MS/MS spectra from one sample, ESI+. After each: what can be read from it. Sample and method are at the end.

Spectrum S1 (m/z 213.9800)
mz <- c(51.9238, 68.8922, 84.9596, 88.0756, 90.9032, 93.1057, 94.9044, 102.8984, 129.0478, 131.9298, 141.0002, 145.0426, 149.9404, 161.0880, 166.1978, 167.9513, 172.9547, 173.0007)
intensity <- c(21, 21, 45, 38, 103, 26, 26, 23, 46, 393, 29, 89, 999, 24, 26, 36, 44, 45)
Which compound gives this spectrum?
Reads as inorganic or metal-containing ion. Confidence 0.80. Retention time: 2.8 min.

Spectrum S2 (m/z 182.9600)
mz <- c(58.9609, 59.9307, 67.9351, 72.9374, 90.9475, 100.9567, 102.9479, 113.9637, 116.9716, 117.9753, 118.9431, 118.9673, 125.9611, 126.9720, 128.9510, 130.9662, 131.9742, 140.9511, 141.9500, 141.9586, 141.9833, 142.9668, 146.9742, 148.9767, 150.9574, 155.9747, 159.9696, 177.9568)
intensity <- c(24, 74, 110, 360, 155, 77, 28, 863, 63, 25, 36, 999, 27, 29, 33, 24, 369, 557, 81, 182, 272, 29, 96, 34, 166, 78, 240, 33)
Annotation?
Reads as inorganic or metal-containing ion. Confidence 0.80. Retention time: 6.0 min.

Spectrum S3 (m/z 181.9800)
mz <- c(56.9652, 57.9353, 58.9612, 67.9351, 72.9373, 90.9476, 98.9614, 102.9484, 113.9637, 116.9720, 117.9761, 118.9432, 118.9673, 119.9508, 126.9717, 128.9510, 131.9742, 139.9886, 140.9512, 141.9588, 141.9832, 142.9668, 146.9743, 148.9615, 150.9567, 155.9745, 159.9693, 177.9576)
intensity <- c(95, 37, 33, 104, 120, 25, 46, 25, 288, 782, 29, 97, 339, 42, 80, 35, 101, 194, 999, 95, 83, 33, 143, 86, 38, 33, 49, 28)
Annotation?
Reads as inorganic or metal-containing ion. Confidence 0.80. Retention time: 4.7 min.

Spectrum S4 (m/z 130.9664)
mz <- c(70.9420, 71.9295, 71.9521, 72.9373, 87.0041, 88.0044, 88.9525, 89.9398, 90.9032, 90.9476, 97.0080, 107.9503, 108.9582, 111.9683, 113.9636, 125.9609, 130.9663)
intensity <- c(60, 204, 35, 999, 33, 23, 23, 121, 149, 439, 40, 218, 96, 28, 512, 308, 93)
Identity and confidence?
Reads as inorganic or metal-containing ion. Confidence 0.80. Retention time: 1.7 min.

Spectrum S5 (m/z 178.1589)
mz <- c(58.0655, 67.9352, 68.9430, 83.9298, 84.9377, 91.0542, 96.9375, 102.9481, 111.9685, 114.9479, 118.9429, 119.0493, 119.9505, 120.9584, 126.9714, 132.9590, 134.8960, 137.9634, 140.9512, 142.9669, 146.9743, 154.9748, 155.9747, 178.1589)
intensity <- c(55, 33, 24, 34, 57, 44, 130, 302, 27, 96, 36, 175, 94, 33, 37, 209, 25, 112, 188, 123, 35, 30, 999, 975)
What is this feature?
Ion formula probably C12H20N+. This spectrum alone may not be enough to confirm it. Some main peaks are unassigned, so the spectrum may be mixed. Retention time: 5.9 min.

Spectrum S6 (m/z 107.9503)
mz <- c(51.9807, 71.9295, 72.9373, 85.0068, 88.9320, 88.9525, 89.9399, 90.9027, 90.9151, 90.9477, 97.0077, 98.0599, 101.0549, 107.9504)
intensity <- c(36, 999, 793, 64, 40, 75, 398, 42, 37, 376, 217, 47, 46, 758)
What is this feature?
Reads as inorganic or metal-containing ion. Confidence 0.80. Retention time: 1.6 min.

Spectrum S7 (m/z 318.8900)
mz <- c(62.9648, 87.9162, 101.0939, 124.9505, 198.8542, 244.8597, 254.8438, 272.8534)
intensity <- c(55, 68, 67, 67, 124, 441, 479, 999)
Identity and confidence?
Reads as inorganic or metal-containing ion. Confidence 0.80. Retention time: 5.7 min.

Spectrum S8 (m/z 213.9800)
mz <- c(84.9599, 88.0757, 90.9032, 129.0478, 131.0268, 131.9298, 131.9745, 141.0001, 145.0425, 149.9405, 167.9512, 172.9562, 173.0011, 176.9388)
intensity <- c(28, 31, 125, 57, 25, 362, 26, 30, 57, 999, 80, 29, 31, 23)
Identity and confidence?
Reads as inorganic or metal-containing ion. Confidence 0.80. Retention time: 3.7 min.

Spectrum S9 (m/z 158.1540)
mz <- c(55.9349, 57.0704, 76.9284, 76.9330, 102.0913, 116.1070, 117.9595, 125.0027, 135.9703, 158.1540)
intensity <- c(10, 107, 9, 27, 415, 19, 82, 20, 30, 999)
ann <- c(NA, "C4H9+ (loss of C5H11NO)", NA, NA, "C5H12NO+ (loss of C4H8)", "C6H14NO+ (loss of C3H6)", NA, NA, NA, "C9H20NO+ precursor")
Best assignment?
Likely formula C9H19NO ([M+H]+, ion C9H20NO+). This scan alone may not settle the call. Confidence 0.87. Retention time: 4.6 min.

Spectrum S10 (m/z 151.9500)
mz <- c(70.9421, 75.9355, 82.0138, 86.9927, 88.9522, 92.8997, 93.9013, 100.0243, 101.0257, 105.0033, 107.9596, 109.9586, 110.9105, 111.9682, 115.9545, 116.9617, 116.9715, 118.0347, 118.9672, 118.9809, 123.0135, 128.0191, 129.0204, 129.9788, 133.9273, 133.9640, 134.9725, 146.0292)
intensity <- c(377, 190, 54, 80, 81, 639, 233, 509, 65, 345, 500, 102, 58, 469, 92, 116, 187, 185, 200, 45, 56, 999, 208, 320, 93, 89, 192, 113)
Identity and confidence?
Reads as inorganic or metal-containing ion. Confidence 0.80. Retention time: 0.2 min.

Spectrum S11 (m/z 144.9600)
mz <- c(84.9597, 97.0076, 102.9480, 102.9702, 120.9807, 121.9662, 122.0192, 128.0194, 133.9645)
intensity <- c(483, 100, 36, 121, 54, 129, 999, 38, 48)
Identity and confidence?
Reads as inorganic or metal-containing ion. Confidence 0.80. Retention time: 0.2 min.

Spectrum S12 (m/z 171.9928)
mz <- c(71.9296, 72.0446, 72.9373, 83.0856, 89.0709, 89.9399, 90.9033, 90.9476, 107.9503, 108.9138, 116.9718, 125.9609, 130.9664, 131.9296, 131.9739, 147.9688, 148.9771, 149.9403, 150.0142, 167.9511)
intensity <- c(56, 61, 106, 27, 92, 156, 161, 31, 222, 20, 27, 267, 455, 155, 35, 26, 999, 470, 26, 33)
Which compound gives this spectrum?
Reads as inorganic or metal-containing ion. Confidence 0.80. Retention time: 5.0 min.

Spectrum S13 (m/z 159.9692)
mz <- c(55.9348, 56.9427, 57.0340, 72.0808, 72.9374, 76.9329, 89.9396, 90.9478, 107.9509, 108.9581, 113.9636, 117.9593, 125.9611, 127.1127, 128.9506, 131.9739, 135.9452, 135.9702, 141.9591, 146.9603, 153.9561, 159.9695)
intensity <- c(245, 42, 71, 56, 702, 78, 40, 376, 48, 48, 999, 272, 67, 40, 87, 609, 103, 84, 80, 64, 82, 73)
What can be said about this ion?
Reads as inorganic or metal-containing ion. Confidence 0.80. Retention time: 1.6 min.

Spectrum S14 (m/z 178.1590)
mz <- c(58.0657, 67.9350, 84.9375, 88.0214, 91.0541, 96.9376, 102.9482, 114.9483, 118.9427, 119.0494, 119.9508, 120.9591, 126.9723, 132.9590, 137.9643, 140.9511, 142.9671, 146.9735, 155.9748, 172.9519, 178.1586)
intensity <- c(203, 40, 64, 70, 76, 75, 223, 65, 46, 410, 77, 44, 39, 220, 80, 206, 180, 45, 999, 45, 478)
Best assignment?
Ion formula probably C12H20N+. This spectrum alone may not be enough to confirm it. Some main peaks are unassigned, so the spectrum may be mixed. Retention time: 4.4 min.

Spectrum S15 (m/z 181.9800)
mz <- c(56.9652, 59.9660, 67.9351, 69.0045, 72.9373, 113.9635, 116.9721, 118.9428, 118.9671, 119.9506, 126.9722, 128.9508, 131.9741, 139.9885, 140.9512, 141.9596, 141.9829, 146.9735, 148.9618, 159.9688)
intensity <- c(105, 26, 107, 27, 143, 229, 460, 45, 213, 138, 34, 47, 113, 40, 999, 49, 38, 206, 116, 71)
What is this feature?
Reads as inorganic or metal-containing ion. Confidence 0.80. Retention time: 3.6 min.

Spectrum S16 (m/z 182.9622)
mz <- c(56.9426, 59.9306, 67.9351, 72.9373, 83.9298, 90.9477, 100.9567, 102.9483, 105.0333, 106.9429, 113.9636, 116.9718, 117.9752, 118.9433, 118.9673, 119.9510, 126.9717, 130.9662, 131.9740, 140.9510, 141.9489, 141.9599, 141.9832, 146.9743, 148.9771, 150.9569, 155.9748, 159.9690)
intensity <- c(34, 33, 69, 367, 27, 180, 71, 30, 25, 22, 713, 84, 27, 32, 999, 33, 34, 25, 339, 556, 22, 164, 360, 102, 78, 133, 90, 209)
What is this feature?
Reads as inorganic or metal-containing ion. Confidence 0.80. Retention time: 5.5 min.

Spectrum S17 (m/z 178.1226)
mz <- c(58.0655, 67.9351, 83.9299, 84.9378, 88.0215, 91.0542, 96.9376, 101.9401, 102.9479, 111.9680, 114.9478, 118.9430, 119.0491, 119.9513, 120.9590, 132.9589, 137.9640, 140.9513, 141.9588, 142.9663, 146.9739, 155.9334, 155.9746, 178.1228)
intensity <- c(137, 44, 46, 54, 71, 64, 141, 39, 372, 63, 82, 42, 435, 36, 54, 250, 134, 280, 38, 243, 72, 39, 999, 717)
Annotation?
Ion formula probably C11H16NO+. This spectrum alone may not be enough to confirm it. Some main peaks are unassigned, so the spectrum may be mixed. Retention time: 5.5 min.

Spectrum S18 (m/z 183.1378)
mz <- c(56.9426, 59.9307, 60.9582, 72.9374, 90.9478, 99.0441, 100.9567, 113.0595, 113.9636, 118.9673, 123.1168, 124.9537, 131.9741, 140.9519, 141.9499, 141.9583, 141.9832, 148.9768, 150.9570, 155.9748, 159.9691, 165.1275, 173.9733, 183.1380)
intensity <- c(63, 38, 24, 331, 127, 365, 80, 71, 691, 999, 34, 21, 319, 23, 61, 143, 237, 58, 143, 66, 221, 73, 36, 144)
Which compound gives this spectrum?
Likely formula C11H18O2 ([M+H]+, ion C11H19O2+). Some main peaks are unassigned, so the spectrum may be mixed. Retention time: 5.1 min.

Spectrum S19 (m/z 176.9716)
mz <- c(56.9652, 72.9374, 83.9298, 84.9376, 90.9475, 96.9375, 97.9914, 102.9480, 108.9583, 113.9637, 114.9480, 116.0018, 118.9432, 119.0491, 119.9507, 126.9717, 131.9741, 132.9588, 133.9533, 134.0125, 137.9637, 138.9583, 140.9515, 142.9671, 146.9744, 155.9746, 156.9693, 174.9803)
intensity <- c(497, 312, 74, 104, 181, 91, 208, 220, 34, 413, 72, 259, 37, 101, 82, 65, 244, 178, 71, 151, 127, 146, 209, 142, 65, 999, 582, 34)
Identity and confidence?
Reads as inorganic or metal-containing ion. Confidence 0.80. Retention time: 6.0 min.

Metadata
MS platform: Q Exactive
Method: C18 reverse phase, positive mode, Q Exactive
Run type: blank
Study: ONR Primary - Rat - plasma
Keywords: GNPS, ONR, sleep, metabolomics
Accession: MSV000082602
